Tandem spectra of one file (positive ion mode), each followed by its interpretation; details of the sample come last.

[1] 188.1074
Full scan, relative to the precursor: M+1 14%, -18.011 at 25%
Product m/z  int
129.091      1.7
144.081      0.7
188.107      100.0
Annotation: Tentative composition C12H14NO+. This scan alone may not settle the call. Retention 150 s. CE 30.

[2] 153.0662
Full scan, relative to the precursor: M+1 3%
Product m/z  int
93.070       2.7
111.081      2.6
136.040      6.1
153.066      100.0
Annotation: C7H9N2O2+; most likely C7H8N2O2 as [M+H]+. No structure assigned. Retention 148 s. CE 30.
Possible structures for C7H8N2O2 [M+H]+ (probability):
- N1-Methyl-4-pyridone-3-carboxamide, Cn1ccc(=O)c(C(N)=O)c1, p=16%
- 3,4-dihydroxybenzenecarboximidamide, N=C(N)c1ccc(O)c(O)c1, p=8%
- 2,4-dihydroxybenzenecarboximidamide, N=C(N)c1ccc(O)cc1O, p=5%
- not listed, p=71%
Peaks:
- 153.066 C7H9N2O2+ precursor
- 136.040 C7H6NO2+ (NH3 lost)

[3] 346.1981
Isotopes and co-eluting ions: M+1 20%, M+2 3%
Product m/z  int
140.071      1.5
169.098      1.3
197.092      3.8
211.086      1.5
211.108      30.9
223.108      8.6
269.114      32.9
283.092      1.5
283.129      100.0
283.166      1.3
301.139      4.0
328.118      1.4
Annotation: Candidate ion formulas, none certain: C15H28N3O6+ 0.89. The first would be C15H27N3O6 as [M+H]+. Under C15H28N3O6+: main product ions: 283.129 C13H19N2O5+, 269.114 C12H17N2O5+, 211.108 C10H15N2O3+. Retention 148 s. CE 30.

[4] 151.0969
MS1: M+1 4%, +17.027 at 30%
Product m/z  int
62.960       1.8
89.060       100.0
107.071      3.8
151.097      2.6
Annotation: C6H15O4+; most likely C6H14O4 as [M+H]+. No structure assigned. Retention 150 s. CE 30.
Possible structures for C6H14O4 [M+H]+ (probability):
- Triethylene glycol, OCCOCCOCCO, p=41%
- not listed, p=59%
Peaks:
- 151.097 C6H15O4+ precursor
- 89.060 C4H9O2+ (C2H6O2 lost)

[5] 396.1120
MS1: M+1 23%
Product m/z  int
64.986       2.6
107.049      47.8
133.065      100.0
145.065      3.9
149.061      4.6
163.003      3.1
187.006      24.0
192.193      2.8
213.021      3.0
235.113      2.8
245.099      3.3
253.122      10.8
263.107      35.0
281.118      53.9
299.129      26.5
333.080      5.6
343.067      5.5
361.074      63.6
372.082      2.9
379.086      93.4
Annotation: Tentatively Enterolactone 3''-sulfate, O=C1OCC(Cc2cccc(OS(=O)(=O)O)c2)C1Cc1cccc(O)c1 or a related isomer (C18H18O7S, [M+NH4]+). Retention 147 s. CE 30.
Possible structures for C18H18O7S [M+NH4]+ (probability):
- Enterolactone 3'-sulfate, O=C1OCC(Cc2cccc(O)c2)C1Cc1cccc(OS(=O)(=O)O)c1, p=30%
- Enterolactone 3''-sulfate, O=C1OCC(Cc2cccc(OS(=O)(=O)O)c2)C1Cc1cccc(O)c1, p=26%
- not listed, p=44%
Peaks:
- 379.086 C18H19O7S+ (NH3 lost)
- 361.074 C18H17O6S+ (H2O + NH3 lost)
- 333.080 C17H17O5S+ (CH5NO2 lost)
- 299.129 C18H19O4+ (H3NO3S lost)
- 187.006 C7H7O4S+
- 149.061 C9H9O2+
- 133.065 C9H9O+
- 107.049 C7H7O+

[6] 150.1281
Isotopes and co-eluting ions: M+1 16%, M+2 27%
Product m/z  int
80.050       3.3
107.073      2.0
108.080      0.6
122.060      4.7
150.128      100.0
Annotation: The ion is C10H16N+. Likely class: Pyridines and derivatives. Retention 151 s. CE 30.
Possible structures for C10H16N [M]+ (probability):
- 1-pentylpyridin-1-ium, CCCCC[n+]1ccccc1, p=16%
- 1-(3-methylbutyl)pyridin-1-ium, CC(C)CC[n+]1ccccc1, p=10%
- not listed, p=74%
Peaks:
- 150.128 C10H16N+ precursor
- 108.080 C7H10N+ (C3H6 lost)
- 107.073 C7H9N+•
- 80.050 C5H6N+ (C5H10 lost)

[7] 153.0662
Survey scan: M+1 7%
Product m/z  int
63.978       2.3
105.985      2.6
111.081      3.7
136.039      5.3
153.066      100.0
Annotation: C7H9N2O2+; most likely C7H8N2O2 as [M+H]+. No structure assigned. Retention 152 s. CE 30.

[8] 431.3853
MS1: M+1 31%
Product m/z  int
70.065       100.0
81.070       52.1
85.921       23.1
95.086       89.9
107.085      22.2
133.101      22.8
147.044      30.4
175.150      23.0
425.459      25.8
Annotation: Candidate ion formulas, none certain: C24H51N2O4+ 0.72. Under C24H51N2O4+: fragments: 133.101 C10H13+, 107.085 C8H11+, 95.086 C7H11+, 81.070 C6H9+, 70.065 C4H8N+. Retention 147 s. CE 30.

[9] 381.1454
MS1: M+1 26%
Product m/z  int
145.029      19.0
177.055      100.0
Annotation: [M+H]+ of C21H20N2O5; best candidate, uncertain: COc1cc(C=CC(=O)NC(Cc2c[nH]c3ccccc23)C(=O)O)ccc1O. Retention 149 s. CE 30.
Possible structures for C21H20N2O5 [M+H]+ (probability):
- COc1cc(C=CC(=O)NC(Cc2c[nH]c3ccccc23)C(=O)O)ccc1O, p=50%
- COc1cc(C=CC(=O)OC(=O)C(N)Cc2c[nH]c3ccccc23)ccc1O (in silico), p=4%
- not listed, p=46%
Peaks:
- 177.055 C10H9O3+
- 145.029 C9H5O2+

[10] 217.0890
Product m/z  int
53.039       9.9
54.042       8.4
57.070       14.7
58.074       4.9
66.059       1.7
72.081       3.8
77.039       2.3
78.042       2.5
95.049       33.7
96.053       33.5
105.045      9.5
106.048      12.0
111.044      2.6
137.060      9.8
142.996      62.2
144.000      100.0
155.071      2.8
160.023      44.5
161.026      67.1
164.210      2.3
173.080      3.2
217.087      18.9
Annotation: Likely magnesium adduct ion: MgC4H16N3O4Na+. Retention 151 s. CE 30.

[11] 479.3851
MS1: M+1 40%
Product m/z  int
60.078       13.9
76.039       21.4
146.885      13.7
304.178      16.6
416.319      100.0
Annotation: Tentative composition C28H51N2O4+. Retention 149 s. CE 30.

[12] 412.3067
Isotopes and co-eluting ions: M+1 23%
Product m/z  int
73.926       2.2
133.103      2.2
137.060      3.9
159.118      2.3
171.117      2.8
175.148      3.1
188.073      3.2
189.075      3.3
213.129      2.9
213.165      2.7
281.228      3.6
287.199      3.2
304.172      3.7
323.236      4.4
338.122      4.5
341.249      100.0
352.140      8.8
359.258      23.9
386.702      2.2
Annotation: [M+NH4]+ of C23H38O5; best candidate, uncertain: Norcholic acid, CC(CC(=O)O)C1CCC2C3C(O)CC4CC(O)CCC4(C)C3CC(O)C12C. Retention 149 s. CE 30.
Possible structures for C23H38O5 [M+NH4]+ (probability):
- Norcholic acid, CC(CC(=O)O)C1CCC2C3C(O)CC4CC(O)CCC4(C)C3CC(O)C12C, p=61%
- Noravicholic acid, CC(CC(=O)O)C1C(O)CC2C3C(O)CC4CC(O)CCC4(C)C3CCC21C, p=8%
- CC(CCC(=O)O)C1CCC2C1C(O)CC1C2C(O)CC2CC(O)CCC21C, p=5%
- CC12CCC(O)CC1CC(O)C1C2CC(O)C2(C)C(CCCC(=O)O)CCC12, p=3%
- CC(CCC(=O)O)C1CCC2C3C(O)CC4CC(O)CCC4C3CC(O)C12C, p=3%
- not listed, p=20%
Peaks:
- 359.258 C23H35O3+ (2 H2O + NH3 lost)
- 341.249 C23H33O2+ (H9NO3 lost)

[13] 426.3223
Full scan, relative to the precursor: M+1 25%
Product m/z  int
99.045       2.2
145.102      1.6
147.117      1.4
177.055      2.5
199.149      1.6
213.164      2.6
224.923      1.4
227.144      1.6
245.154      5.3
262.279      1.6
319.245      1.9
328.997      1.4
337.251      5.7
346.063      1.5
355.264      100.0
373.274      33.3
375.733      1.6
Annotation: [M+NH4]+ of C24H40O5; best candidate, uncertain: cholic acid, CC(CCC(=O)O)C1CCC2C3C(O)CC4CC(O)CCC4(C)C3CC(O)C12C. Retention 152 s. CE 30.
Possible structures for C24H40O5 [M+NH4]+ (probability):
- cholic acid, CC(CCC(=O)O)C1CCC2C3C(O)CC4CC(O)CCC4(C)C3CC(O)C12C, p=64%
- avicholic acid, CC(CCC(=O)O)C1C(O)CC2C3C(O)CC4CC(O)CCC4(C)C3CCC21C, p=4%
- not listed, p=32%
Peaks:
- 373.274 C24H37O3+ (2 H2O + NH3 lost)
- 355.264 C24H35O2+ (H9NO3 lost)

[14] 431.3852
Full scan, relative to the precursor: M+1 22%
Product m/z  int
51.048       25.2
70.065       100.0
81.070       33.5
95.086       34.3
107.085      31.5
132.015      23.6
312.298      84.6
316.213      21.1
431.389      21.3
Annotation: Low-mass fragments fit 107.085 C8H11+, 95.086 C7H11+, 81.070 C6H9+, 70.065 C4H8N+. Possible markers: 70.065 (proline immonium). Retention 151 s. CE 30.

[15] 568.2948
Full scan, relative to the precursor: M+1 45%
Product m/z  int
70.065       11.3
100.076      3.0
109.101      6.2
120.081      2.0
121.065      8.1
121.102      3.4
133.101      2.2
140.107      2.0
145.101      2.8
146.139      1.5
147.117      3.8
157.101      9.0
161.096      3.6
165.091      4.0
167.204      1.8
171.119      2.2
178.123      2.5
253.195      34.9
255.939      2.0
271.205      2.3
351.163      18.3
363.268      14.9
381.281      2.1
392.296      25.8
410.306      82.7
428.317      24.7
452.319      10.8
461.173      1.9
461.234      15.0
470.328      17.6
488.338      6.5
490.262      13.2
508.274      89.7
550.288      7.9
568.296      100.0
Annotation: C29H46NO8S+; most likely C29H45NO8S as [M+H]+. No structure assigned. Retention 148 s. CE 30.
Peaks:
- 568.296 C29H46NO8S+ precursor
- 508.274 C27H42NO6S+ (C2H4O2 lost)
- 490.262 C24H42O8S+•
- 488.338 C29H46NO5+ (SO3 lost)
- 470.328 C29H44NO4+ (H2O4S lost)
- 428.317 C27H42NO3+ (C2H4O5S lost)
- 410.306 C27H40NO2+ (C2H6O6S lost)
- 392.296 C27H38NO+ (C2H8O7S lost)
- 351.163 C19H27O4S+
- 253.195 C19H25+
- 165.091 C10H13O2+
- 157.101 C12H13+
- 147.117 C11H15+
- 121.065 C8H9O+
- 109.101 C8H13+
- 70.065 C4H8N+

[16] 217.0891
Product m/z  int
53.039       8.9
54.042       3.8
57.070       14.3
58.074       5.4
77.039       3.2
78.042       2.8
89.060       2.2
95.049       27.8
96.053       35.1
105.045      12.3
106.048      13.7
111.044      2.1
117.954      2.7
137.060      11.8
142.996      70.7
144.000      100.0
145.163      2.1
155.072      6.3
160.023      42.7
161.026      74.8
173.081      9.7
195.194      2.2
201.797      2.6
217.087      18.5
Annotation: Likely magnesium adduct ion: MgC4H16N3O4Na+. Retention 147 s. CE 30.

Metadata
Organism: Homo sapiens
Acquired on: Thermo Q Exactive Plus Orbitrap
Time: time point 10
Material: jejunum lumen supernatant
Method: HILIC, positive mode
Sample metadata: factor: Time point 10
Data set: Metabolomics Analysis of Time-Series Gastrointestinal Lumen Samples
